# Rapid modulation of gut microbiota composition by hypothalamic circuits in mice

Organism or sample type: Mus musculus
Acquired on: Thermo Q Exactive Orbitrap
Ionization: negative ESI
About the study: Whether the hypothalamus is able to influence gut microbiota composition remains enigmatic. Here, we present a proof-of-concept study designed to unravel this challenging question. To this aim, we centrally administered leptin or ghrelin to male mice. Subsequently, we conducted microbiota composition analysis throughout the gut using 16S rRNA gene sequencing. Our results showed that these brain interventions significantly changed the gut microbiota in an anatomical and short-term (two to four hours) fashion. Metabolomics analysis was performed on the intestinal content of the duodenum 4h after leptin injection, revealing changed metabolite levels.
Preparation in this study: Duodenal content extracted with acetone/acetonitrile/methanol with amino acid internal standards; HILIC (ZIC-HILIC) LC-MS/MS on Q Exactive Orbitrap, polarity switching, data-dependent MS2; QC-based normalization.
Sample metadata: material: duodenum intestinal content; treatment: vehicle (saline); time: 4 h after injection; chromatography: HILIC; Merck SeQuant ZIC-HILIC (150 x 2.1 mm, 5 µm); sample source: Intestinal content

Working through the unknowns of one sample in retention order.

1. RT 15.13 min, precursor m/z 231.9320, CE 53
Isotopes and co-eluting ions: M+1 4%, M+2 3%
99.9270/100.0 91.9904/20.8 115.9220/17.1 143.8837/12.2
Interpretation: Reads as inorganic or metal-containing ion.

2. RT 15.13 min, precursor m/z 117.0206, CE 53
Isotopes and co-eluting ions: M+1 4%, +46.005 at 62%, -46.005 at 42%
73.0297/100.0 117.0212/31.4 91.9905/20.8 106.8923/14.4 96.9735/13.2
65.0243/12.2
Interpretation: Precursor loses CO2 to 73.0297. By mass alone: 73.0297 C3H5O2-. No formula scored well. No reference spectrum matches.

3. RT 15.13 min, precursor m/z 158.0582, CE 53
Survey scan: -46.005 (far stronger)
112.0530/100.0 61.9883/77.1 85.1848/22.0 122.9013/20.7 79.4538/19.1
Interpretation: Tentative composition C3H13NO4P-. This scan alone may not settle the call.

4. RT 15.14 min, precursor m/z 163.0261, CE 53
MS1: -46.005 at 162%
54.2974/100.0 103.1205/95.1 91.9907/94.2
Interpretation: Tentative composition C6H3N4O2-. This scan alone may not settle the call. Much of the strong signal is not assigned to this ion.

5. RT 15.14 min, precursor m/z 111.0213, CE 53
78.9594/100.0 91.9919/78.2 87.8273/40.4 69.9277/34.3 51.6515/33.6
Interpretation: Reads as inorganic or metal-containing ion. This scan alone may not settle the call.

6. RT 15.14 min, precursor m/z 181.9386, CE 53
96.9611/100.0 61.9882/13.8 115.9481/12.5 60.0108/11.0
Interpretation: Reads as inorganic or metal-containing ion.

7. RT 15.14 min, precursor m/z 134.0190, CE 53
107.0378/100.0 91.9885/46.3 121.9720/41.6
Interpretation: Tentative composition C5HN4O-. What was isolated is the M+1 isotope of that ion. The spectrum may be mixed.

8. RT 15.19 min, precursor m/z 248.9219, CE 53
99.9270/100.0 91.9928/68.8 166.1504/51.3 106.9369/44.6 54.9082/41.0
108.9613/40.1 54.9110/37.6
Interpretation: Reads as inorganic or metal-containing ion.
